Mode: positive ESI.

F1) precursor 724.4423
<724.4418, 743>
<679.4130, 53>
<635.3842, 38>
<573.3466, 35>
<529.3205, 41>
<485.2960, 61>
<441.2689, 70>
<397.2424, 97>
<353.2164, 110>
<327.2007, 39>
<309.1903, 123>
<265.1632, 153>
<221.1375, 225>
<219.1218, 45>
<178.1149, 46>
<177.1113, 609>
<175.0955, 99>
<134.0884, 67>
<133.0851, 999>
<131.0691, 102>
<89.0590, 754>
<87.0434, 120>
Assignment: Ion formula probably C32H67O17+. The selected precursor is its M+1 isotope peak. (p = 0.55). Retention time: 3.3 min.

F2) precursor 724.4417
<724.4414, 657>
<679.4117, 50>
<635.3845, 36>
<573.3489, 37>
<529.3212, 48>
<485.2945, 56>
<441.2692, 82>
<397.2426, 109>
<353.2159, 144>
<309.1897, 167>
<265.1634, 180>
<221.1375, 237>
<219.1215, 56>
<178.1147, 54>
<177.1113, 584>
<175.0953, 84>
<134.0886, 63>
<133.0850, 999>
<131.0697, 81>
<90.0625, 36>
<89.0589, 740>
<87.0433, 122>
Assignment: By mass alone: 89.0589 C4H9O2+, 87.0433 C4H7O2+. Often a marker: 89.0589 (polyethylene glycol unit); isomers are possible. Retention time: 3.3 min.

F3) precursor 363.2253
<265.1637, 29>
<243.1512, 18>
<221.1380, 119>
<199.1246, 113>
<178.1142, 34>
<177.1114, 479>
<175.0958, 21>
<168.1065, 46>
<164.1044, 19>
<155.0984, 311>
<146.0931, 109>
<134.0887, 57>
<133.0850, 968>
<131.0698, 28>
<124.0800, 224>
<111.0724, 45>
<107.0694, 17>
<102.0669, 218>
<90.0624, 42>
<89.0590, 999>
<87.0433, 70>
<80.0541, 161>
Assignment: By mass alone: 89.0590 C4H9O2+, 87.0433 C4H7O2+. Often a marker: 89.0590 (polyethylene glycol unit); isomers are possible. Retention time: 3.3 min.

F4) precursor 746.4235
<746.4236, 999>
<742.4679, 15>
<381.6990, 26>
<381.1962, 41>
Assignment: Ion formula probably C32H66NaO17+. The selected precursor is its M+1 isotope peak. Retention time: 3.3 min.

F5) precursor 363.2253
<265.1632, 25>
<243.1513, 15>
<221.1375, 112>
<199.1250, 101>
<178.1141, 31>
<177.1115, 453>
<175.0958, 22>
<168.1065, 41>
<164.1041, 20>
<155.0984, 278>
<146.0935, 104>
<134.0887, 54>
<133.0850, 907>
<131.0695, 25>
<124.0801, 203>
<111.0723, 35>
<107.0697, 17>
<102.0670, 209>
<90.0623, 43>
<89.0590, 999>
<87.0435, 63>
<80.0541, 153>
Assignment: By mass alone: 89.0590 C4H9O2+, 87.0435 C4H7O2+. Often a marker: 89.0590 (polyethylene glycol unit); isomers are possible. Retention time: 3.3 min.

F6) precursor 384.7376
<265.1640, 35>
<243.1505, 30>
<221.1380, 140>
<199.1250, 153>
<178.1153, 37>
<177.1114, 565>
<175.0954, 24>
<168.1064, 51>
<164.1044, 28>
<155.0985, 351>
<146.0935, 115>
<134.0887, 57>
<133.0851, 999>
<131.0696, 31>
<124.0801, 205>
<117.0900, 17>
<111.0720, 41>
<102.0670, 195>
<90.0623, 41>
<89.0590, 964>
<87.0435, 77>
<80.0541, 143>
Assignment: By mass alone: 89.0590 C4H9O2+, 87.0435 C4H7O2+. Often a marker: 89.0590 (polyethylene glycol unit); isomers are possible. Retention time: 3.3 min.

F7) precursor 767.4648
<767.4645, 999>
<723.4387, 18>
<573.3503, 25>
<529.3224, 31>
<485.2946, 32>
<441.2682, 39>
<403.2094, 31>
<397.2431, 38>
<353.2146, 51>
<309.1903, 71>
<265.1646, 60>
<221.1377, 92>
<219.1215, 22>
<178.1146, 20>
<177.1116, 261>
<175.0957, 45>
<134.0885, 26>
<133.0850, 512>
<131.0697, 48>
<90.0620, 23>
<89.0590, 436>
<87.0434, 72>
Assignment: [M+H]+ of C34H70O18; best candidate, uncertain: HO-PEG17-OH, OCCOCCOCCOCCOCCOCCOCCOCCOCCOCCOCCOCCOCCOCCOCCOCCOCCO. Likely class: Organooxygen compounds. (p = 0.55). Retention time: 3.3 min.
Possible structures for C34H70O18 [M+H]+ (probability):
  55% HO-PEG17-OH, OCCOCCOCCOCCOCCOCCOCCOCCOCCOCCOCCOCCOCCOCCOCCOCCOCCO
  45% none of these

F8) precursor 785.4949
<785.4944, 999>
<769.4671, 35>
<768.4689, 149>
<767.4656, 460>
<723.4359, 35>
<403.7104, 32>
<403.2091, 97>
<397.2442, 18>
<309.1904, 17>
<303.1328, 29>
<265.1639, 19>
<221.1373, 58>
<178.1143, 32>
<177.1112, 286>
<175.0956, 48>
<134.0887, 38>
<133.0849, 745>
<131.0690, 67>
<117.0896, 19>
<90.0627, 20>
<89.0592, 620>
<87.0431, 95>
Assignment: [M+NH4]+ of C34H70O18, probably HO-PEG17-OH, OCCOCCOCCOCCOCCOCCOCCOCCOCCOCCOCCOCCOCCOCCOCCOCCOCCO. The selected precursor is its M+1 isotope peak. (p = 0.78). Retention time: 3.3 min.

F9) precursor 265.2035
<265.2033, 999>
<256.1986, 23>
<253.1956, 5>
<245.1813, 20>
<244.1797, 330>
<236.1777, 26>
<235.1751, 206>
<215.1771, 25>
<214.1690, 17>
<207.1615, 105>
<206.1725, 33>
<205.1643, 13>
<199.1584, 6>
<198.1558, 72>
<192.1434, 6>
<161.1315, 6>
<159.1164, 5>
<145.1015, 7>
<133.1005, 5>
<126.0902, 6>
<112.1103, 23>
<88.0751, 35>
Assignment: By mass alone: 88.0751 C4H10NO+. Retention time: 3.3 min.

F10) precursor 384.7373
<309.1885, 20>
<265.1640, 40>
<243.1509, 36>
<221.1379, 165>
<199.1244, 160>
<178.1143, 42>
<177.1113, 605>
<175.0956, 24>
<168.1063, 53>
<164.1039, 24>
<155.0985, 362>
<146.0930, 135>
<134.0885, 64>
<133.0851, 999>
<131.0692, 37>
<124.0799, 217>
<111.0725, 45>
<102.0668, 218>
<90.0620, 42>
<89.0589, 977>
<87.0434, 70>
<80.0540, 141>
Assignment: By mass alone: 89.0589 C4H9O2+, 87.0434 C4H7O2+. Often a marker: 89.0589 (polyethylene glycol unit); isomers are possible. Retention time: 3.3 min.

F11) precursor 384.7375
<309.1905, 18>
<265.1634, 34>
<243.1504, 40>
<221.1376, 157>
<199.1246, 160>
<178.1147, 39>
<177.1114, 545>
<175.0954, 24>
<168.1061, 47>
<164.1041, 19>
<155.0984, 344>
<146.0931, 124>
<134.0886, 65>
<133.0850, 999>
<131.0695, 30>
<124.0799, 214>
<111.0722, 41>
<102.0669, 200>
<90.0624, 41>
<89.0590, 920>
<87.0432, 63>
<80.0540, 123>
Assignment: By mass alone: 89.0590 C4H9O2+, 87.0432 C4H7O2+. Often a marker: 89.0590 (polyethylene glycol unit); isomers are possible. Retention time: 3.4 min.

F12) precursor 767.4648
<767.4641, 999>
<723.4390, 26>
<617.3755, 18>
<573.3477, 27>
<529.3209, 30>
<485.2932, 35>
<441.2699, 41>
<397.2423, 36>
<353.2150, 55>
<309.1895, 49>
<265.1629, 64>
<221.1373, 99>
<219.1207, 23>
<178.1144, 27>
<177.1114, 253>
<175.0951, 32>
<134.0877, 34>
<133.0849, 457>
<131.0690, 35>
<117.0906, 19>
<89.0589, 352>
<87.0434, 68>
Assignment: [M+H]+ of C34H70O18; best candidate, uncertain: HO-PEG17-OH, OCCOCCOCCOCCOCCOCCOCCOCCOCCOCCOCCOCCOCCOCCOCCOCCOCCO. Likely class: Organooxygen compounds. (p = 0.55). Retention time: 3.4 min.
Possible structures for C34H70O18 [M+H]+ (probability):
  55% HO-PEG17-OH, OCCOCCOCCOCCOCCOCCOCCOCCOCCOCCOCCOCCOCCOCCOCCOCCOCCO
  45% none of these

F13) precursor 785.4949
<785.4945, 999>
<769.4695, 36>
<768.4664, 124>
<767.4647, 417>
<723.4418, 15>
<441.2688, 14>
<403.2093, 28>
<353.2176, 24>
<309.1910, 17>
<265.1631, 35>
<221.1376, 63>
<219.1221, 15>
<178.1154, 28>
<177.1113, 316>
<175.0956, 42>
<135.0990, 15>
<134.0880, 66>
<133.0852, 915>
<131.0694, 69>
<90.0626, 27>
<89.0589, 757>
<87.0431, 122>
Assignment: [M+NH4]+ of C34H70O18, probably HO-PEG17-OH, OCCOCCOCCOCCOCCOCCOCCOCCOCCOCCOCCOCCOCCOCCOCCOCCOCCO. The selected precursor is its M+1 isotope peak. (p = 0.79). Retention time: 3.4 min.

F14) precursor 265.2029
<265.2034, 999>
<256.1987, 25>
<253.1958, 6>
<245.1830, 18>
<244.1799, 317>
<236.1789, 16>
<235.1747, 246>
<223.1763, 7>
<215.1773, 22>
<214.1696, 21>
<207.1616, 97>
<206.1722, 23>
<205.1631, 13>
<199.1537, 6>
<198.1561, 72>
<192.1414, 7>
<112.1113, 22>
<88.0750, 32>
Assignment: By mass alone: 112.1113 C7H14N+, 88.0750 C4H10NO+. Retention time: 3.4 min.

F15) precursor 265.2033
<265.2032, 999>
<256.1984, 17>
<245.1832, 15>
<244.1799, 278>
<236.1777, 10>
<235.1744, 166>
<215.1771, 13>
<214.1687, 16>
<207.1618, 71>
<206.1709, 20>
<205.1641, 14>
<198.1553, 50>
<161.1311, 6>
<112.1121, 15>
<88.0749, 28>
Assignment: By mass alone: 112.1121 C7H14N+, 88.0749 C4H10NO+. Retention time: 3.4 min.

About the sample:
Organism or sample type: Homo sapiens
MS platform: maXis impact HD
Method: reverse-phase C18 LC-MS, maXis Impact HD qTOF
Material: stool (fecal swab)
Extract: 90% ethanol-water
Data set: American Gut Phase 1 - Metabolomics
Tags: human, stool, fecal, metabolome
Accession: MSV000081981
